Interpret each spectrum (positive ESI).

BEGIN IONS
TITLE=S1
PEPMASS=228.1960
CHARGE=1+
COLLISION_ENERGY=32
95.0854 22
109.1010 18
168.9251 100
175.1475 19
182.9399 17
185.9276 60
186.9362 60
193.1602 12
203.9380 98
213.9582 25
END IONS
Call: Ion formula probably C13H26NO2+. Much of the strong signal is not assigned to this ion. The spectrum may be mixed. Eluted at 876 s.

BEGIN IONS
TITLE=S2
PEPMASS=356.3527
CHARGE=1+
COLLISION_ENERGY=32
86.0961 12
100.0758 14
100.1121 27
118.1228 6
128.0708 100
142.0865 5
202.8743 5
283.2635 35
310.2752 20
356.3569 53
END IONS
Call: Candidate ion formulas, none certain: C22H46NO2+ 0.82. Top candidate: [M+H]+ of C22H45NO2. Assuming C22H46NO2+: peaks explained: 283.2635 C18H35O2+, 118.1228 C6H16NO+, 100.1121 C6H14N+, 100.0758 C5H10NO+, 86.0961 C5H12N+. The spectrum may be mixed. Eluted at 876 s.

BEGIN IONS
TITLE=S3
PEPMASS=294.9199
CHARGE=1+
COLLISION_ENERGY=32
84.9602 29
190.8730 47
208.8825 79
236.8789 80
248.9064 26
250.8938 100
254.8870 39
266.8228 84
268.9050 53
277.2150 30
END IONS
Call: Likely inorganic or metal-containing ion. Estimated probability 0.80. The spectrum may be mixed. Eluted at 876 s.

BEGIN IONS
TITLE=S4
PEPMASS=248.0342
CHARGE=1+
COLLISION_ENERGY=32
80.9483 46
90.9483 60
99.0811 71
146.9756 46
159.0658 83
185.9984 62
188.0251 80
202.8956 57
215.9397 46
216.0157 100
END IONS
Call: Likely inorganic or metal-containing ion. Estimated probability 0.80. Eluted at 876 s.

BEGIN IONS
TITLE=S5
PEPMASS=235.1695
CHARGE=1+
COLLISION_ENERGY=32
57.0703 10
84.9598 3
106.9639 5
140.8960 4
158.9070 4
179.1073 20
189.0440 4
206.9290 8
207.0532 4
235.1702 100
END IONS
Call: Ion formula C15H23O2+; adduct and structure open. The spectrum may be mixed. Eluted at 877 s.

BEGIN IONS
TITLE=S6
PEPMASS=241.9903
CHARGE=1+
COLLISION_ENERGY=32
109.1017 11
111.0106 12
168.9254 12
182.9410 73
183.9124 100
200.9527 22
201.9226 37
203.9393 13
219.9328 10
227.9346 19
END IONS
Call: Likely inorganic or metal-containing ion. Estimated probability 0.80. Eluted at 877 s.

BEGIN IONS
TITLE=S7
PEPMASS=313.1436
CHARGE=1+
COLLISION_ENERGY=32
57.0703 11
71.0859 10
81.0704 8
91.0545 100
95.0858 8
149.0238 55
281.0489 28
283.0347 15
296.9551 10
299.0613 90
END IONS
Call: By mass alone: 95.0858 C7H11+, 91.0545 C7H7+, 81.0704 C6H9+, 71.0859 C5H11+, 57.0703 C4H9+. Possible markers: 91.0545 (benzyl or tropylium). The spectrum may be mixed. Eluted at 877 s.

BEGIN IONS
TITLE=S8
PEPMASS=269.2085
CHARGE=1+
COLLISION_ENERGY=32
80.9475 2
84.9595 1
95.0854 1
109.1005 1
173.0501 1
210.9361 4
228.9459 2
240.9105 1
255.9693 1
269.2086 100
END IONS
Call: Not annotated. Eluted at 877 s.

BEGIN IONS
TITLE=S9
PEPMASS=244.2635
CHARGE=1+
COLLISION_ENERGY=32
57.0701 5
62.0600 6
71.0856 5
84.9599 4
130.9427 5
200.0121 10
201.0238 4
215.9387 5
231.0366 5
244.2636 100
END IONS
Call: Likely formula C15H33NO ([M+H]+, ion C15H34NO+). The spectrum may be mixed. Eluted at 877 s.

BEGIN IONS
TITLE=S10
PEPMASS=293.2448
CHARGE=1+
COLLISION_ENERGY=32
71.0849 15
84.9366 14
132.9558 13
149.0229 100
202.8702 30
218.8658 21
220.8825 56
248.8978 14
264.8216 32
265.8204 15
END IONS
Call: Likely inorganic or metal-containing ion. Estimated probability 0.80. The spectrum may be mixed. Eluted at 878 s.

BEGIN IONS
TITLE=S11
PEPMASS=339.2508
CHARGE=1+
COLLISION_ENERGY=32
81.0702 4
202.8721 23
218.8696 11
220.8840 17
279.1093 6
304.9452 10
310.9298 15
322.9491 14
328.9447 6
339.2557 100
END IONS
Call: By mass alone: 81.0702 C6H9+. The spectrum may be mixed. Eluted at 878 s.

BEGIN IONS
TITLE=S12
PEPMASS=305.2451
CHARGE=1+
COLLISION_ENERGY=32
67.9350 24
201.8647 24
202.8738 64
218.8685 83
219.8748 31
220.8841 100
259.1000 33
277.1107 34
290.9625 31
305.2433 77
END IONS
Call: Ion formula C18H34NaO2+; adduct and structure open. Another ion of the same compound would help confirm this. Much of the strong signal is not assigned to this ion. The spectrum may be mixed. Eluted at 878 s.

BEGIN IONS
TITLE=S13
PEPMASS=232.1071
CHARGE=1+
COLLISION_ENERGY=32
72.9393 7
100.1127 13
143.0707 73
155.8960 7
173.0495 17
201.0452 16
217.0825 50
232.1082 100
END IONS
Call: By mass alone: 100.1127 C6H14N+. Eluted at 878 s.

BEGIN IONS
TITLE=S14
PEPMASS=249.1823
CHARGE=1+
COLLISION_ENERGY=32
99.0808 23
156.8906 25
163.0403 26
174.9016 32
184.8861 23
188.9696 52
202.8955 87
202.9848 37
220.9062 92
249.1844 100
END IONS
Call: Likely inorganic or metal-containing ion. Estimated probability 0.80. The spectrum may be mixed. Eluted at 879 s.

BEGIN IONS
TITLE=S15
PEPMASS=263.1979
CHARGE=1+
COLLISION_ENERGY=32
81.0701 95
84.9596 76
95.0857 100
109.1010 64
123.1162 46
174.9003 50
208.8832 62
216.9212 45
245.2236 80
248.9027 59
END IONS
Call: Likely inorganic or metal-containing ion. This scan alone may not settle the call. Estimated probability 0.78. The spectrum may be mixed. Eluted at 879 s.

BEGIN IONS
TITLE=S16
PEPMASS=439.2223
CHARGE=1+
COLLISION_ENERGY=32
80.9471 1
83.0024 1
176.9924 18 C3H7NaO5P+
184.0732 3
439.2214 100 C21H37NaO6P+ (precursor)
END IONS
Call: Ion formula probably C21H37NaO6P+. This scan alone may not settle the call. Estimated probability 0.79. Eluted at 879 s.

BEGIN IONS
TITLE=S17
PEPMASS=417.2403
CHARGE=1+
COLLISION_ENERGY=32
67.0545 10 C5H7+
81.0703 21 C6H9+
95.0857 28 C7H11+
98.9844 27 H4O4P+
109.1013 20 C8H13+
123.1175 12 C9H15+
155.0106 100 C3H8O5P+
245.2261 21 C18H29+
263.2370 60 C18H31O+
417.2444 15 C21H38O6P+ (precursor)
END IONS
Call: Ion formula probably C21H38O6P+. Estimated probability 0.64. Eluted at 879 s.
Candidates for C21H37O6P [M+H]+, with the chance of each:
- 0.43 CPA(18:2(9Z,12Z)/0:0), CCCCCC=CCC=CCCCCCCCC(=O)OCC1COP(=O)(O)O1
- 0.57 something else

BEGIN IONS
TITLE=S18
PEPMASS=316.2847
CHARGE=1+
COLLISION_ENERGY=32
57.0702 25 C4H9+
70.0653 19 C4H8N+
71.0858 17 C5H11+
79.0742 6
85.1012 11 C6H13+
88.0758 60 C4H10NO+
102.0913 8 C5H12NO+
106.0864 100 C4H12NO2+
134.0814 8 C5H12NO3+
298.3127 17
END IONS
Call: Likely formula C18H37NO3 ([M+H]+, ion C18H38NO3+). Estimated probability 0.71. The spectrum may be mixed. Eluted at 879 s.
Candidates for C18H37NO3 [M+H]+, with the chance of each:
- 0.25 N,N-bis(2-hydroxyethyl)tetradecanamide, CCCCCCCCCCCCCC(=O)N(CCO)CCO
- 0.75 something else

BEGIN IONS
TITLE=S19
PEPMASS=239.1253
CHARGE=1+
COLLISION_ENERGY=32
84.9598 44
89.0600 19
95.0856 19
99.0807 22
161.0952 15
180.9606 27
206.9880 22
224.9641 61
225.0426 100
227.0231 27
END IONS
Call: Likely metal adduct ion. Estimated probability 0.93. The spectrum may be mixed. Eluted at 879 s.

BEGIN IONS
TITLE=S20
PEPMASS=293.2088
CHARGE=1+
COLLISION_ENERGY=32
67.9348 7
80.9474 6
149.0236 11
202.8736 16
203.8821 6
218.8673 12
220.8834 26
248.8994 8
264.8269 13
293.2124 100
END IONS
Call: Likely inorganic or metal-containing ion. Estimated probability 0.80. Eluted at 880 s.

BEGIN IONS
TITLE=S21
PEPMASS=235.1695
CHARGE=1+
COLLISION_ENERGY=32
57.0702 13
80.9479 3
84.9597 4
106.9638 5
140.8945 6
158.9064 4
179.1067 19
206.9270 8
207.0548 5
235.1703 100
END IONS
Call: Ion formula C15H23O2+; adduct and structure open. The spectrum may be mixed. Eluted at 880 s.

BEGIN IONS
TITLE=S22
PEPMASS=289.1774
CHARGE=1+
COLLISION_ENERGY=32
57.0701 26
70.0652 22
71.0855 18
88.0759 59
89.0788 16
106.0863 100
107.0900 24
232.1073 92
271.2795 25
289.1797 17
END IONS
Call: By mass alone: 106.0863 C4H12NO2+, 88.0759 C4H10NO+, 71.0855 C5H11+, 70.0652 C4H8N+, 57.0701 C4H9+. Possible markers: 70.0652 (proline immonium). The spectrum may be mixed. Eluted at 880 s.

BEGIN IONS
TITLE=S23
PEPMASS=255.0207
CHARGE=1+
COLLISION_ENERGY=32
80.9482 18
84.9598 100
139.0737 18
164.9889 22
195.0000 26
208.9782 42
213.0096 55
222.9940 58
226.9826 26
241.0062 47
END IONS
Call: Reads as calcium adduct ion (CaC6H15O6S+). Estimated probability 0.57. The spectrum may be mixed. Eluted at 880 s.

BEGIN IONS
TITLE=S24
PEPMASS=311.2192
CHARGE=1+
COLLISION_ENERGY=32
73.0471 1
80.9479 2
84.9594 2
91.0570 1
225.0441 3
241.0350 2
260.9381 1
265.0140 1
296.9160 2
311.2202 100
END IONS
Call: Ion formula probably C16H32NaO4+. This scan alone may not settle the call. Eluted at 880 s.

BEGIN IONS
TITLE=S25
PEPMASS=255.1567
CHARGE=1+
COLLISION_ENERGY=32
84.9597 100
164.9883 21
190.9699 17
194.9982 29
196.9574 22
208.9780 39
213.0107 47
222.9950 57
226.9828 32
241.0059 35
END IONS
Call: Unassigned. The spectrum may be mixed. Eluted at 880 s.

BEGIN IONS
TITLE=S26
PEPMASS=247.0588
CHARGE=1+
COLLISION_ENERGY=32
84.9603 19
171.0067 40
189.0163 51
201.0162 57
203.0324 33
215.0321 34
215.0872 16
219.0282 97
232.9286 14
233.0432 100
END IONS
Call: Neutral losses: C2H4 to 219.0282, CH4O to 215.0321, C2H6O to 201.0162. Eluted at 881 s.

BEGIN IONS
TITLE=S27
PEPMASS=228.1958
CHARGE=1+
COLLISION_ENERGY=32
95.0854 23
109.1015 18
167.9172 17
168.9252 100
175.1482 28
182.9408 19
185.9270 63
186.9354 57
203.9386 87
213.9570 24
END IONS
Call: Ion formula probably C13H26NO2+. Much of the strong signal is not assigned to this ion. The spectrum may be mixed. Eluted at 881 s.

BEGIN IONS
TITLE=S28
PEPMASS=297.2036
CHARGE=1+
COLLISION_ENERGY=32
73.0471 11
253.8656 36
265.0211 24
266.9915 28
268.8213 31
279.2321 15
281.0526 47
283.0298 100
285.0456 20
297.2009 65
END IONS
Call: Likely siloxane background ion. This scan alone may not settle the call. Estimated probability 0.93. The spectrum may be mixed. Eluted at 881 s.

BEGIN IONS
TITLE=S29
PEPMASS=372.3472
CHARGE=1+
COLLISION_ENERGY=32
57.0702 2
86.0962 2
283.2632 100 C18H35O2+ (loss of C4H11NO)
372.3474 30 C22H46NO3+ (precursor)
END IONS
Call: Likely 2-hexadecanoyloxyethyl-(2-hydroxyethyl)-dimethylazanium, CCCCCCCCCCCCCCCC(=O)OCC[N+](C)(C)CCO or a close isomer (C22H46NO3, [M]+). Likely class: Organonitrogen compounds. Estimated probability 0.72. Eluted at 881 s.
Candidates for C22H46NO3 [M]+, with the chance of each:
- 0.72 2-hexadecanoyloxyethyl-(2-hydroxyethyl)-dimethylazanium, CCCCCCCCCCCCCCCC(=O)OCC[N+](C)(C)CCO
- 0.28 something else

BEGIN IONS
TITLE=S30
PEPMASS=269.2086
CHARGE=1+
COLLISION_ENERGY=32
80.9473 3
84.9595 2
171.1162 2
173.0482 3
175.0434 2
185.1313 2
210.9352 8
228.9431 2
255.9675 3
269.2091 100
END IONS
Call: Unknown. Eluted at 882 s.

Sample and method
MS platform: Thermo Q Exactive HF-X Orbitrap
Study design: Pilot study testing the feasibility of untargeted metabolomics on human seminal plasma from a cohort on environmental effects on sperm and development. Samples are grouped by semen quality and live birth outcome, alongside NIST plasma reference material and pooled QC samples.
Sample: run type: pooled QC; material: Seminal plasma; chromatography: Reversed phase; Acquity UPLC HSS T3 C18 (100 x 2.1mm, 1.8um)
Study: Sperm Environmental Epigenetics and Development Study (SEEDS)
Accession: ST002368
